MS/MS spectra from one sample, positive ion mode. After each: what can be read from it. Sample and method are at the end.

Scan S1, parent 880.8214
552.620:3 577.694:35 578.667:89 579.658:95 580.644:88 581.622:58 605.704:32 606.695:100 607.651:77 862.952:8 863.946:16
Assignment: Best ion formula, uncertain: C55H108NO6+. What was isolated is the M+2 isotope of that ion. RT = 28.8 min

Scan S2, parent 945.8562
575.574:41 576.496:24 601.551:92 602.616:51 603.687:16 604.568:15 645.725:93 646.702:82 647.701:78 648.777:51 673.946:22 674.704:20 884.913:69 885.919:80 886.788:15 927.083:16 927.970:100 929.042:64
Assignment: Best ion formula, uncertain: C59H113N2O6+. This ion alone may not settle the call. RT = 28.8 min

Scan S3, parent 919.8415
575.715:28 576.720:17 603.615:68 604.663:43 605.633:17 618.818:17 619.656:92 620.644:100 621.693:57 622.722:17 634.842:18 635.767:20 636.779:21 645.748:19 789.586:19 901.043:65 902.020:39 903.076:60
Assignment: Best ion formula, uncertain: C57H111N2O6+. This ion alone may not settle the call. RT = 28.8 min

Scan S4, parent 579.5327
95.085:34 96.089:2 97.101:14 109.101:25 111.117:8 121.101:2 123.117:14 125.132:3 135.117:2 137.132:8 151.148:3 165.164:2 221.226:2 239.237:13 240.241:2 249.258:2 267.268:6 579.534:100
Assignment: Best ion formula, uncertain: C37H71O4+. RT = 28.8 min.
Peaks: 95.085: C7H11+; 97.101: C7H13+; 109.101: C8H13+; 111.117: C8H15+; 121.101: C9H13+; 123.117: C9H15+; 125.132: C9H17+; 135.117: C10H15+; 137.132: C10H17+; 151.148: C11H19+; 165.164: C12H21+; 221.226: C16H29+; 239.237: C16H31O+; 249.258: C18H33+; 267.268: C18H35O+; 579.534: C37H71O4+ precursor

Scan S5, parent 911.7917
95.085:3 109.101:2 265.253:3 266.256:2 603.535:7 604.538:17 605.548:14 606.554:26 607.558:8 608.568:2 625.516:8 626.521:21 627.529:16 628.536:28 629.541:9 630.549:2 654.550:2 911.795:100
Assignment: The ion is C57H106NaO6+. Class: Glycerolipids. What was isolated is the M+2 isotope of that ion. (p = 0.93). RT = 28.8 min

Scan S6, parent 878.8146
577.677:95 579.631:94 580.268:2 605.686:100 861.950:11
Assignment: The ion is C55H108NO6+. This scan alone may not settle the call. RT = 28.9 min

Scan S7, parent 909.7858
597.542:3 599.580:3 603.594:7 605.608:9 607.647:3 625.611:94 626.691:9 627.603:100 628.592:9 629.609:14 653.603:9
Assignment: C57H106NaO6+; most likely C57H106O6 as [M+Na]+. No structure assigned. Class: Glycerolipids. This scan alone may not settle the call. (p = 0.89). RT = 28.9 min.
Peaks: 625.611: C40H81O4+; 627.603: C41H80NaO2+

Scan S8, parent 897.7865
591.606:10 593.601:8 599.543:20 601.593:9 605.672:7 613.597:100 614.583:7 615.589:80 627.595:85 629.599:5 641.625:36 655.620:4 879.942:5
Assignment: Best ion formula, uncertain: C56H106NaO6+. This scan alone may not settle the call. RT = 29.2 min

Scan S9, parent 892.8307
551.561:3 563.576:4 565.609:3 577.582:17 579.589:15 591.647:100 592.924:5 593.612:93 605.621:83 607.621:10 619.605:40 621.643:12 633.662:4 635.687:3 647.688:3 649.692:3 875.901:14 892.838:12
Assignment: Best ion formula, uncertain: C56H110NO6+. This scan alone may not settle the call. (p = 0.78). RT = 29.2 min.
Peaks: 605.621: C41H81O2+; 892.838: C56H110NO6+ precursor

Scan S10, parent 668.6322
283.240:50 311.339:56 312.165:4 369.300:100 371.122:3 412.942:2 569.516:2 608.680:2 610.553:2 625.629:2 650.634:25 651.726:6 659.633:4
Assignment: Best ion formula, uncertain: C45H82NO2+. This scan alone may not settle the call. RT = 29.3 min

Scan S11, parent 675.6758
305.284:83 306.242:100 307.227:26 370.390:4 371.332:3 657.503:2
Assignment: Tentative formulas, best first: C44H87N2O2+ (71% of fragment height). Top candidate: [M+H]+ of C44H86N2O2. If C44H87N2O2+: peaks explained: 306.242 C19H32NO2+, 305.284 C21H37O+. RT = 29.3 min

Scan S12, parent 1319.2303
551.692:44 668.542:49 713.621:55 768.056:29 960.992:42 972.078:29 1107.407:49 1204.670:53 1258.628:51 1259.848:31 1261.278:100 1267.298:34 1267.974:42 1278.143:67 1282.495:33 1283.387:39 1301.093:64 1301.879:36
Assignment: Best ion formula, uncertain: C90H160NO4+. This ion alone may not settle the call. RT = 29.3 min

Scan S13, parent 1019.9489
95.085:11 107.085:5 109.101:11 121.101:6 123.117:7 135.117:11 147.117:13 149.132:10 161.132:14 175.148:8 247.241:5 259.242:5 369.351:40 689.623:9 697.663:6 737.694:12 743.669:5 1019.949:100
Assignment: C72H123O2+; most likely C72H122O2 as [M+H]+. No structure assigned. This scan alone may not settle the call. (p = 0.71). RT = 29.3 min.
Peaks: 95.085: C7H11+; 107.085: C8H11+; 109.101: C8H13+; 121.101: C9H13+; 123.117: C9H15+; 135.117: C10H15+; 147.117: C11H15+; 149.132: C11H17+; 161.132: C12H17+; 175.148: C13H19+; 247.241: C18H31+; 259.242: C19H31+; 369.351: C27H45+; 689.623: C48H81O2+; 697.663: C51H85+; 737.694: C54H89+; 743.669: C52H87O2+; 1019.949: C72H123O2+ precursor
Possible structures for C72H122O2 [M+H]+ (probability): 0.25 CC(C)CCCC(C)C1CCC2C3CC=C4CC(CCCCCCCCC=CCCCCCCCC(=O)OC5CCC6(C)C(=CCC7C6CCC6(C)C(C(C)CCCC(C)C)CCC76)C5)CCC4(C)C3CCC12C; 0.75 other

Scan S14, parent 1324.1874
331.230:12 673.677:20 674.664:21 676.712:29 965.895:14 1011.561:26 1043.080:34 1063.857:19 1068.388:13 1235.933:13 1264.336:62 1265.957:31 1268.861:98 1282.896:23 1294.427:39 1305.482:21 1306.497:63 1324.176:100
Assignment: Best ion formula, uncertain: C90H156NaO4+. This ion alone may not settle the call. Some main peaks are unassigned, so the spectrum may be mixed. RT = 29.3 min

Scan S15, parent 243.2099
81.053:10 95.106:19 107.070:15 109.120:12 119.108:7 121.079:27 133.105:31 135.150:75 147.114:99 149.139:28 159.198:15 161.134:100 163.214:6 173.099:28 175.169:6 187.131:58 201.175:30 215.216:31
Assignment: The ion is C18H27+. This scan alone may not settle the call. Some main peaks are unassigned, so the spectrum may be mixed. RT = 29.3 min

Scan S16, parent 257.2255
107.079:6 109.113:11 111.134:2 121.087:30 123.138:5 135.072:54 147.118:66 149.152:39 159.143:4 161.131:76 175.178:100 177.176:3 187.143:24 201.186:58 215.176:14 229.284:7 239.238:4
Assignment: The ion is C19H29+. This scan alone may not settle the call. Some main peaks are unassigned, so the spectrum may be mixed. RT = 29.3 min

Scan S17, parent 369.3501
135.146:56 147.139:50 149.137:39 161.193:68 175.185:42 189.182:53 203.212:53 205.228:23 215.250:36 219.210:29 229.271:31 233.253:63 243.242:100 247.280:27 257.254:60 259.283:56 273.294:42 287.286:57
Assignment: The ion is C27H45+. This scan alone may not settle the call. Some main peaks are unassigned, so the spectrum may be mixed. RT = 29.4 min

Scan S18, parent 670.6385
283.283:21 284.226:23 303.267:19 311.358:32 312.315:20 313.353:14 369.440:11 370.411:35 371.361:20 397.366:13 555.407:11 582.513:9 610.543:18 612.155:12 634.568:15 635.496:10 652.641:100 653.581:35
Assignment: Best ion formula, uncertain: C45H82NO2+. What was isolated is the M+2 isotope of that ion. RT = 29.4 min

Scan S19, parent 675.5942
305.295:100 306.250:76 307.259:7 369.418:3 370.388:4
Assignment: The ion is C45H78NaO2+. What was isolated is the M+2 isotope of that ion. RT = 29.4 min

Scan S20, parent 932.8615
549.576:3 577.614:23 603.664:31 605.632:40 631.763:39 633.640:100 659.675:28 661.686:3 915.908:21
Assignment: The ion is C59H114NO6+. Class: Glycerolipids. This scan alone may not settle the call. (p = 0.98). RT = 29.4 min

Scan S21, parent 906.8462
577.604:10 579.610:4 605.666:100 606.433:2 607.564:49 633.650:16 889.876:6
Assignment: Best ion formula, uncertain: C57H112NO6+. RT = 29.4 min

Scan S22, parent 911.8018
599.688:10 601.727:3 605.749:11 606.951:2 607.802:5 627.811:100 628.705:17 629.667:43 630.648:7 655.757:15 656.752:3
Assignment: The ion is C57H108NaO6+. This scan alone may not settle the call. RT = 29.5 min

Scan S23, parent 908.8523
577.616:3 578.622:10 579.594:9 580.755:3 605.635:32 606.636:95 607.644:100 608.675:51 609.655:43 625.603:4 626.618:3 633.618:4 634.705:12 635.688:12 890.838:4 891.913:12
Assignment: Best ion formula, uncertain: C57H112NO6+. What was isolated is the M+2 isotope of that ion. RT = 29.5 min

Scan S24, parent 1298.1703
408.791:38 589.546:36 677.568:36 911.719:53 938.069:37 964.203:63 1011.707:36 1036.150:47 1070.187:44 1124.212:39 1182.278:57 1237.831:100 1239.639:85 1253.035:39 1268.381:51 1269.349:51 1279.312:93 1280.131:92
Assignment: Best ion formula, uncertain: C90H153O4+. This ion alone may not settle the call. RT = 29.5 min

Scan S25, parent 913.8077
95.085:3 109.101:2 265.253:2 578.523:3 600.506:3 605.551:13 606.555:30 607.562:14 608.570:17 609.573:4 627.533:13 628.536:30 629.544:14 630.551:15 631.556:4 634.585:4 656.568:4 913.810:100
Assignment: Best ion formula, uncertain: C57H108NaO6+. RT = 29.5 min

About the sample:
MS platform: LTQ Velos ETD
Method: LC-MS/MS lipidomics positive mode
Run type: pooled QC
Dataset: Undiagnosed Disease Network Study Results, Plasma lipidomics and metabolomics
